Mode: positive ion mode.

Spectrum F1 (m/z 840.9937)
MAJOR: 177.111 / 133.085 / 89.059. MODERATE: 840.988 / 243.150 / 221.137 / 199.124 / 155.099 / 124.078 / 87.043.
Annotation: By mass alone: 89.059 C4H9O2+, 87.043 C4H7O2+. Often a marker: 89.059 (polyethylene glycol unit); isomers are possible. No confident formula. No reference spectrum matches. RT = 4.3 min

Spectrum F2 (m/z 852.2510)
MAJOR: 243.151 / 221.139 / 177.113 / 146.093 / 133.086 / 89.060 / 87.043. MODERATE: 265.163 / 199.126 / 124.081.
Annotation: By mass alone: 89.060 C4H9O2+, 87.043 C4H7O2+. Often a marker: 89.060 (polyethylene glycol unit); isomers are possible. No confident formula. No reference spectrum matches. RT = 4.3 min

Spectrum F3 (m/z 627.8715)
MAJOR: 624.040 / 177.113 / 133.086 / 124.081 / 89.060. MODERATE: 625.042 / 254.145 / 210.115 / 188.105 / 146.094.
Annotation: By mass alone: 89.060 C4H9O2+. Often a marker: 89.060 (polyethylene glycol unit); isomers are possible. No confident formula. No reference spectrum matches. RT = 4.1 min

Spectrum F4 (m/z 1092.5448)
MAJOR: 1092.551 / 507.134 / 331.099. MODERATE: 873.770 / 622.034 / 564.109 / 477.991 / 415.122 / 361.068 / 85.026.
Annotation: Likely Soyasaponin bg, CC1=C(O)C(=O)CC(OC2CC(C)(C)CC3C4=CCC5C6(C)CCC(OC7OC(C(=O)O)C(O)C(O)C7OC7OC(CO)C(O)C(O)C7OC7OC(C)C(O)C(O)C7O)C(C)(CO)C6CCC5(C)C4(C)CCC23C)O1 or a close isomer (C54H84O21, [M+Na]+). What was isolated is the M+1 isotope of that ion. RT = 4.9 min

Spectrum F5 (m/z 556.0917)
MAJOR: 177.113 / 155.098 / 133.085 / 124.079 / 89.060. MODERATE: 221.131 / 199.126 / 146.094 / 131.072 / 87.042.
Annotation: By mass alone: 89.060 C4H9O2+. Often a marker: 89.060 (polyethylene glycol unit); isomers are possible. No confident formula. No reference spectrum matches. RT = 4.0 min

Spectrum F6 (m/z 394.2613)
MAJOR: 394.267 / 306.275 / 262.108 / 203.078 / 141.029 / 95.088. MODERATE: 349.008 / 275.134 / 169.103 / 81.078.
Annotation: By mass alone: 169.103 C13H13+, 141.029 C5H5N2O3+. No confident formula. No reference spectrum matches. RT = 5.8 min

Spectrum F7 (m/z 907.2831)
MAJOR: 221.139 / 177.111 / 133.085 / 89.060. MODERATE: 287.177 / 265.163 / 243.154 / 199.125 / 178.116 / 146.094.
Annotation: By mass alone: 89.060 C4H9O2+. Often a marker: 89.060 (polyethylene glycol unit); isomers are possible. No confident formula. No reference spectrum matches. RT = 4.3 min

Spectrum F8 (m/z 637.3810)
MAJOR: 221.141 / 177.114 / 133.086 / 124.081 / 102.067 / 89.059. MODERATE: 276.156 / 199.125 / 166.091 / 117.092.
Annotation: Ion formula C31H57O13+; adduct and structure open. RT = 4.1 min

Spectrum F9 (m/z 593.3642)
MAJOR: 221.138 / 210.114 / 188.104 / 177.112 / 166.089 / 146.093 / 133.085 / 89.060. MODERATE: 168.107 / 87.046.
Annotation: By mass alone: 89.060 C4H9O2+. Often a marker: 89.060 (polyethylene glycol unit); isomers are possible. No confident formula. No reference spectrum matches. RT = 4.0 min

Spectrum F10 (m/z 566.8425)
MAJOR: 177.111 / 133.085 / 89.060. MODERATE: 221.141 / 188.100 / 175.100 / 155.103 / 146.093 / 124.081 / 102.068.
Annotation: By mass alone: 89.060 C4H9O2+. Often a marker: 89.060 (polyethylene glycol unit); isomers are possible. No confident formula. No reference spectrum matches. RT = 4.0 min

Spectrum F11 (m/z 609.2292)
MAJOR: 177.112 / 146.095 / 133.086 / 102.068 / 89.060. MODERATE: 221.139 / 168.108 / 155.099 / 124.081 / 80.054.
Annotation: By mass alone: 89.060 C4H9O2+. Often a marker: 89.060 (polyethylene glycol unit); isomers are possible. No confident formula. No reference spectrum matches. RT = 4.4 min

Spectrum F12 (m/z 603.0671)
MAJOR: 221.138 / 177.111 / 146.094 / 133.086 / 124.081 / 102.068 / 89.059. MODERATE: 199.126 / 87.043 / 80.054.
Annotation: By mass alone: 89.059 C4H9O2+, 87.043 C4H7O2+. Often a marker: 89.059 (polyethylene glycol unit); isomers are possible. No confident formula. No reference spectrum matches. RT = 4.4 min

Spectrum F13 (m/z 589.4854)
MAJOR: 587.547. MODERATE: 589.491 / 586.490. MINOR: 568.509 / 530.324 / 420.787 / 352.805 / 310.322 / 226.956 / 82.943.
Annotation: Tentative composition C35H66NaO5+. This ion alone may not settle the call. Some main peaks are unassigned, so the spectrum may be mixed. RT = 9.2 min

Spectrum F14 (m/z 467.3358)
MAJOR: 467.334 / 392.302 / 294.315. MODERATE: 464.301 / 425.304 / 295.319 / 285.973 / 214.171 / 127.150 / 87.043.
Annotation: Neutral losses: C2H5NO2 to 392.302. By mass alone: 87.043 C4H7O2+. No confident formula. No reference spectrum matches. RT = 7.4 min

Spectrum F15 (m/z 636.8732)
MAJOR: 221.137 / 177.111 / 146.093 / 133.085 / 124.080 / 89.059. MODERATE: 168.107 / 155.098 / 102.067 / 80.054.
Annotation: By mass alone: 89.059 C4H9O2+. Often a marker: 89.059 (polyethylene glycol unit); isomers are possible. No confident formula. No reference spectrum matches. RT = 4.3 min

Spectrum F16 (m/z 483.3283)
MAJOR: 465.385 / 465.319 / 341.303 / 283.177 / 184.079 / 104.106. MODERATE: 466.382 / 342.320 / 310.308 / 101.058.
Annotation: Neutral losses: H2O to 465.319. By mass alone: 104.106 C5H14NO+. Often a marker: 104.106 (choline); isomers are possible. No confident formula. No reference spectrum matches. RT = 6.7 min

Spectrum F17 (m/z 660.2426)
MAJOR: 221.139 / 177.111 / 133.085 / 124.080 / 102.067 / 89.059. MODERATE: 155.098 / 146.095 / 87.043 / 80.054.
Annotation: By mass alone: 89.059 C4H9O2+, 87.043 C4H7O2+. Often a marker: 89.059 (polyethylene glycol unit); isomers are possible. No confident formula. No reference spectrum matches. RT = 4.4 min

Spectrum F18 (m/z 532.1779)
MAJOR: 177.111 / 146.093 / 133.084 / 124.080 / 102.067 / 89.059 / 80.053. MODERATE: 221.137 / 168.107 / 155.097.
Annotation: By mass alone: 89.059 C4H9O2+. Often a marker: 89.059 (polyethylene glycol unit); isomers are possible. No confident formula. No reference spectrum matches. RT = 4.3 min

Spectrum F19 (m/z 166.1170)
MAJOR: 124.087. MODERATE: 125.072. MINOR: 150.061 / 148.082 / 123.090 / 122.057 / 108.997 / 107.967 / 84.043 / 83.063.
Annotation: Likely formula C8H12N4 ([M+H]+, ion C8H13N4+). What was isolated is the M+1 isotope of that ion. RT = 9.1 min

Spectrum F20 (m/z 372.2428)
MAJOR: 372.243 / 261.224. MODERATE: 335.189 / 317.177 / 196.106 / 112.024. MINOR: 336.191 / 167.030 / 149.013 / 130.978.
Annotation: No confident formula. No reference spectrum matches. RT = 6.3 min

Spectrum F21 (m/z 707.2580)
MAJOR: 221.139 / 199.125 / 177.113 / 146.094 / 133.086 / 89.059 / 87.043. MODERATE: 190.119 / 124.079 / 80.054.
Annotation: By mass alone: 89.059 C4H9O2+, 87.043 C4H7O2+. Often a marker: 89.059 (polyethylene glycol unit); isomers are possible. No confident formula. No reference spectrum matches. RT = 4.4 min

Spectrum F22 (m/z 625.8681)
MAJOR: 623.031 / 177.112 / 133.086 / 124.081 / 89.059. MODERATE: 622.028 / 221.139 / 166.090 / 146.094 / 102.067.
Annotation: By mass alone: 89.059 C4H9O2+. Often a marker: 89.059 (polyethylene glycol unit); isomers are possible. No confident formula. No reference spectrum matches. RT = 4.3 min

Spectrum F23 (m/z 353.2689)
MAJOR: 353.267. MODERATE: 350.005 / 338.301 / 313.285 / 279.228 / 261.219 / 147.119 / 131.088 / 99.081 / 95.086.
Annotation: Tentative composition C21H37O4+. RT = 5.8 min

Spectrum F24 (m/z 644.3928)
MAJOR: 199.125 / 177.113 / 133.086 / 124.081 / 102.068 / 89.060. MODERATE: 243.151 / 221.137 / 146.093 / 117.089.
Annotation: By mass alone: 89.060 C4H9O2+. Often a marker: 89.060 (polyethylene glycol unit); isomers are possible. No confident formula. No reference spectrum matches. RT = 4.1 min

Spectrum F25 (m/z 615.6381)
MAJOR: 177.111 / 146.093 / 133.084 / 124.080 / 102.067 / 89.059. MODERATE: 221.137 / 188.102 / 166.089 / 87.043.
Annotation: By mass alone: 89.059 C4H9O2+, 87.043 C4H7O2+. Often a marker: 89.059 (polyethylene glycol unit); isomers are possible. No confident formula. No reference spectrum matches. RT = 4.4 min

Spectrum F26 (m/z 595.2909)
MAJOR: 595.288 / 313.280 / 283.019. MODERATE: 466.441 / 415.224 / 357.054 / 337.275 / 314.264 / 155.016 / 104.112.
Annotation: Tentative composition C25H49NaO12P+. This ion alone may not settle the call. RT = 6.1 min

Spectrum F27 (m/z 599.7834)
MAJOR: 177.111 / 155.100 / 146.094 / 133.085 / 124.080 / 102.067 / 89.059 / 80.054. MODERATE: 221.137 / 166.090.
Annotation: By mass alone: 89.059 C4H9O2+. Often a marker: 89.059 (polyethylene glycol unit); isomers are possible. No confident formula. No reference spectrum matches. RT = 4.4 min

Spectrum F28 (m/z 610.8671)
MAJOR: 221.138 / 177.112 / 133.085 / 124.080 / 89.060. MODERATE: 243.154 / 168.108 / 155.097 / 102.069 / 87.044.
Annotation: By mass alone: 89.060 C4H9O2+, 87.044 C4H7O2+. Often a marker: 89.060 (polyethylene glycol unit); isomers are possible. No confident formula. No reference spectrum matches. RT = 4.0 min

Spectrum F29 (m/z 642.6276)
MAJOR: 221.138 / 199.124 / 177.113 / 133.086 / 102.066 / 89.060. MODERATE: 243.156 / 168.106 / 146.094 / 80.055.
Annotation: By mass alone: 89.060 C4H9O2+. Often a marker: 89.060 (polyethylene glycol unit); isomers are possible. No confident formula. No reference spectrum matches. RT = 4.1 min

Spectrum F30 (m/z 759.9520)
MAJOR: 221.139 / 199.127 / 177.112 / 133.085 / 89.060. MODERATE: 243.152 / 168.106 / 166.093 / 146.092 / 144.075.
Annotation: By mass alone: 89.060 C4H9O2+. Often a marker: 89.060 (polyethylene glycol unit); isomers are possible. No confident formula. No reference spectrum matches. RT = 4.2 min

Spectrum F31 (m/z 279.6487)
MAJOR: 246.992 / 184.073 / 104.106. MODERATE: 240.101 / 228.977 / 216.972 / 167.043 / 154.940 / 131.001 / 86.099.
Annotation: No confident formula. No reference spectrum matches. RT = 5.9 min

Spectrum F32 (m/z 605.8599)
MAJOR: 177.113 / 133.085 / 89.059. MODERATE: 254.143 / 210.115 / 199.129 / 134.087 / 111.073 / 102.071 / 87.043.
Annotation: By mass alone: 89.059 C4H9O2+, 87.043 C4H7O2+. Often a marker: 89.059 (polyethylene glycol unit); isomers are possible. No confident formula. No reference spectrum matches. RT = 4.1 min

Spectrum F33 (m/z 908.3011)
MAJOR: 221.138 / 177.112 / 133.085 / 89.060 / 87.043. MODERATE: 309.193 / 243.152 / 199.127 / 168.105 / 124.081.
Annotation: By mass alone: 89.060 C4H9O2+, 87.043 C4H7O2+. Often a marker: 89.060 (polyethylene glycol unit); isomers are possible. No confident formula. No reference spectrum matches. RT = 4.3 min

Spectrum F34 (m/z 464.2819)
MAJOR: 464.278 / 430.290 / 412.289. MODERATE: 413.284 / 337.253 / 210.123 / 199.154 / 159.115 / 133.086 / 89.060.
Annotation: Tentative composition C26H42NO4S+. A better scan would help confirm this. RT = 4.1 min

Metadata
Organism: Homo sapiens
Acquired on: impact
Preparation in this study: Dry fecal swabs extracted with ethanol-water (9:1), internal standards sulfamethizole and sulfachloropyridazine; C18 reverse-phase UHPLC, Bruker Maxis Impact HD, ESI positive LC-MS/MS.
Time: day 6
Extract: ethanol-water (9:1)
Clinical group: healthy
Method: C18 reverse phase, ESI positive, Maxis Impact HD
Material: feces
Title: Malawi Legume Study
